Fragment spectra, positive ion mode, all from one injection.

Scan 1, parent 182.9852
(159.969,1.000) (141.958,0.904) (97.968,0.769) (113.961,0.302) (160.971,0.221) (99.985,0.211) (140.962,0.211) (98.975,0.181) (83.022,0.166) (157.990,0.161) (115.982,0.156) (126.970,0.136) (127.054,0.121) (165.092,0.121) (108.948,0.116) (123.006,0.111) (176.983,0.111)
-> Reads as inorganic or metal-containing ion. Eluted at 3.1 min.

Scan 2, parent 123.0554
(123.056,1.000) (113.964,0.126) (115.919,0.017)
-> Best ion formula, uncertain: C6H7N2O+. This scan alone may not settle the call. Eluted at 3.5 min.

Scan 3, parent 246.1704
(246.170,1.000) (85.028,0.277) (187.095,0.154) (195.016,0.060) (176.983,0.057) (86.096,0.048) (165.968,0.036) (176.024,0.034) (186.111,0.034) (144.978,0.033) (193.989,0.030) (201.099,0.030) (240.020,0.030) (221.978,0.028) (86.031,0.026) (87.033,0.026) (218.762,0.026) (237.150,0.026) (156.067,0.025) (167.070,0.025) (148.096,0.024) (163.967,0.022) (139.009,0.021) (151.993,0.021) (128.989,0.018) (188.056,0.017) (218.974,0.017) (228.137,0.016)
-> Ion formula C12H24NO4+; adduct and structure open. Eluted at 3.5 min.

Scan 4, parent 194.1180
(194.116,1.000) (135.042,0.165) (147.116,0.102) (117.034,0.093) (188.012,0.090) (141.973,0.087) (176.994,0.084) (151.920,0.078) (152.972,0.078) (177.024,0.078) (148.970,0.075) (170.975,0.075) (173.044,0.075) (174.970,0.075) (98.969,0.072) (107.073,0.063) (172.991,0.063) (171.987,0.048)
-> Best ion formula, uncertain: C11H16NO2+. This scan alone may not settle the call. Eluted at 3.6 min.

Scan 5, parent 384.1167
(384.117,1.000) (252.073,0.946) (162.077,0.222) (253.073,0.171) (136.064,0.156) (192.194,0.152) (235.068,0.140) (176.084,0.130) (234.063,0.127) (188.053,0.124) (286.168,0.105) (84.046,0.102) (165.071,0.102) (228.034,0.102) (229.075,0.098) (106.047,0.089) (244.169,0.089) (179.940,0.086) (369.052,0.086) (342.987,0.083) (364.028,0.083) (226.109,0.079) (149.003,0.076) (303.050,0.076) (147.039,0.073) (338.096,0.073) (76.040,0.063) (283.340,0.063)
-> [M+H]+ of C14H17N5O8; best candidate, uncertain: S-N6-succinyladenosine, O=C(O)CC(Nc1ncnc2c1ncn2C1OC(CO)C(O)C1O)C(=O)O. Class: Purine nucleosides. Eluted at 3.2 min.
Annotated peaks: 384.117 = precursor; 253.073 = C13H9N4O2+; 252.073 = C9H10N5O4+; 235.068 = C6H11N4O6+; 234.063 = C9H8N5O3+; 188.053 = C5H8N4O4+•; 176.084 = C11H12O2+•; 147.039 = C4H7N2O4+; 136.064 = C7H8N2O+•; 76.040 = C2H6NO2+
Possible structures for C14H17N5O8 [M+H]+ (probability): S-N6-succinyladenosine, O=C(O)CC(Nc1ncnc2c1ncn2C1OC(CO)C(O)C1O)C(=O)O, p=0.51; none of these, p=0.49

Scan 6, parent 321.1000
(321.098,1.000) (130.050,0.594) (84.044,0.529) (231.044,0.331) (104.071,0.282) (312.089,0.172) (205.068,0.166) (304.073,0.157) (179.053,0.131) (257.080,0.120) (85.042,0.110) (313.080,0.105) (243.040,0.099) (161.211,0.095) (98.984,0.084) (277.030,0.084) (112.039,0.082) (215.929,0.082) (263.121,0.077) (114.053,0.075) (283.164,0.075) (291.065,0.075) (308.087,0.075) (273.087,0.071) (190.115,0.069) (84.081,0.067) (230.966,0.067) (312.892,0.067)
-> Precursor loses NH3 to 304.073. Eluted at 3.3 min.

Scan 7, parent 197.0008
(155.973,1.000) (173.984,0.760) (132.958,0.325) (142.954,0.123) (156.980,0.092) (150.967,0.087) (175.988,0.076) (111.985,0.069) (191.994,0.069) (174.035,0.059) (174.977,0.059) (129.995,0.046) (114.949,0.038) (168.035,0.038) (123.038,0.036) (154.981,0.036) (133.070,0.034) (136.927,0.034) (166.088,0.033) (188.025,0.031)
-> Reads as inorganic or metal-containing ion. Eluted at 3.4 min.

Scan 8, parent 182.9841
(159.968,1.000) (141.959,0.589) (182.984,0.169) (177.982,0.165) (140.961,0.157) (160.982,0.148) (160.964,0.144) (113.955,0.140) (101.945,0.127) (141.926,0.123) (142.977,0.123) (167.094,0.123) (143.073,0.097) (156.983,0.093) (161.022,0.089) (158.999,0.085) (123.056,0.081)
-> Reads as inorganic or metal-containing ion. This scan alone may not settle the call. Eluted at 3.2 min.

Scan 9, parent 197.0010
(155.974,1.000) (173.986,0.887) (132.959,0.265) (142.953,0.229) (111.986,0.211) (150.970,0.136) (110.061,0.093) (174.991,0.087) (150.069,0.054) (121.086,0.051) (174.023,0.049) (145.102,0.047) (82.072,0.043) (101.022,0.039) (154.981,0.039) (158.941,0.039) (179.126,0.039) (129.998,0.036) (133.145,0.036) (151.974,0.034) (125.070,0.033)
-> Reads as inorganic or metal-containing ion. Eluted at 3.4 min.

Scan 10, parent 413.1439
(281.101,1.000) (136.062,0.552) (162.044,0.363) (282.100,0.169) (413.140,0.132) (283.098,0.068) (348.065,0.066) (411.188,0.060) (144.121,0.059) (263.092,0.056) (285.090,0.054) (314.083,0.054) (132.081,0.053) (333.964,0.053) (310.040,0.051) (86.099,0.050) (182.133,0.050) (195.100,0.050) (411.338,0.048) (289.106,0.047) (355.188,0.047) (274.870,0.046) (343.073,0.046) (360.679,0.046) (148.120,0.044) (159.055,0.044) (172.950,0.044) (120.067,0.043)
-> Likely N6-Threonylcarbamoyladenosine, CC(O)C(NC(=O)Nc1ncnc2c1ncn2C1OC(CO)C(O)C1O)C(=O)O or a close isomer (C15H20N6O8, [M+H]+). Class: Purine nucleosides. Eluted at 3.6 min.
Annotated peaks: 413.140 = precursor; 310.040 = C10H8N5O7+; 283.098 = C6H15N6O7+; 282.100 = C14H12N5O2+; 195.100 = C7H11N6O+; 159.055 = C9H7N2O+; 136.062 = C5H6N5+; 132.081 = C9H10N+; 120.067 = C4H10NO3+
Possible structures for C15H20N6O8 [M+H]+ (probability): N6-Threonylcarbamoyladenosine, CC(O)C(NC(=O)Nc1ncnc2c1ncn2C1OC(CO)C(O)C1O)C(=O)O, p=0.43; CC(O)C(NC(=O)Nc1ncnc2c1ncn2C1(CO)OCC(O)C1O)C(=O)O, p=0.04; CC(O)C(NC(=O)Nc1ncnc2c1ncn2C1(O)COC(CO)C1O)C(=O)O, p=0.04; none of these, p=0.49

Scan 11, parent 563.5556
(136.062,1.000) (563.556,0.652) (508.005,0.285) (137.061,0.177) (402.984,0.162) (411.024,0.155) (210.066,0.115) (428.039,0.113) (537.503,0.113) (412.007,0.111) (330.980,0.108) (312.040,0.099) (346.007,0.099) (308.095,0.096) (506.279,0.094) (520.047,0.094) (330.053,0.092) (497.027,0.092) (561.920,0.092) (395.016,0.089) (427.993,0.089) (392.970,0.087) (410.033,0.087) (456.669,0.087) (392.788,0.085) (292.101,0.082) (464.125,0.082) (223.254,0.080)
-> No annotation. Eluted at 3.5 min.

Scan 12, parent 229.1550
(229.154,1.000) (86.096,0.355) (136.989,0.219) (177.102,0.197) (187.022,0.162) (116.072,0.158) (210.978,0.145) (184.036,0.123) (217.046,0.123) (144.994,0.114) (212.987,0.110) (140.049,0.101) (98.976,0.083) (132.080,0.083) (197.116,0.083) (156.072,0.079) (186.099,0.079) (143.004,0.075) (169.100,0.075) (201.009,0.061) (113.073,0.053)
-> Ion formula C11H21N2O3+; adduct and structure open. This scan alone may not settle the call. Eluted at 3.5 min.

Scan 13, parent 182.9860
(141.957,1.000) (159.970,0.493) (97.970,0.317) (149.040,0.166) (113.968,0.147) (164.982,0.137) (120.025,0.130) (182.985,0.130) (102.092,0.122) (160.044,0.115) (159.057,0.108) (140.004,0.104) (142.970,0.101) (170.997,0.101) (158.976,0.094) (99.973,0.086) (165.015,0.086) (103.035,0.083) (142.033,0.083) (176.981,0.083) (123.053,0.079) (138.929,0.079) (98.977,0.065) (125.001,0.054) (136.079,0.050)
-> Reads as inorganic or metal-containing ion. This scan alone may not settle the call. Eluted at 3.2 min.

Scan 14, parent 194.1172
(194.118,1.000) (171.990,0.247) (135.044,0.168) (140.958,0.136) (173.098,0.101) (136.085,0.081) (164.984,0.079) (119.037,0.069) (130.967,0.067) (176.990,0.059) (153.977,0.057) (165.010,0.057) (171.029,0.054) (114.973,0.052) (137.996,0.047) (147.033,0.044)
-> Likely formula C11H15NO2 ([M+H]+, ion C11H16NO2+). Eluted at 3.3 min.

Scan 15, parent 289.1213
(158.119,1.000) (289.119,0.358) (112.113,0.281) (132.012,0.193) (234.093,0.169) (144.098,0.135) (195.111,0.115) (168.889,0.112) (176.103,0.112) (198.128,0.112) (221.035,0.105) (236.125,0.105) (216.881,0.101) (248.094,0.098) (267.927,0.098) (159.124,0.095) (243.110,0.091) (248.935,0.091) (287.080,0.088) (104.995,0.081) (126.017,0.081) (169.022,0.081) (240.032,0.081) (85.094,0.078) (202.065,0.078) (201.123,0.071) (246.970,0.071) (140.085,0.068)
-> No annotation. Eluted at 3.6 min.

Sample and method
Sample origin: Mus musculus
Instrument: maXis
Health: autism spectrum disorder model
Data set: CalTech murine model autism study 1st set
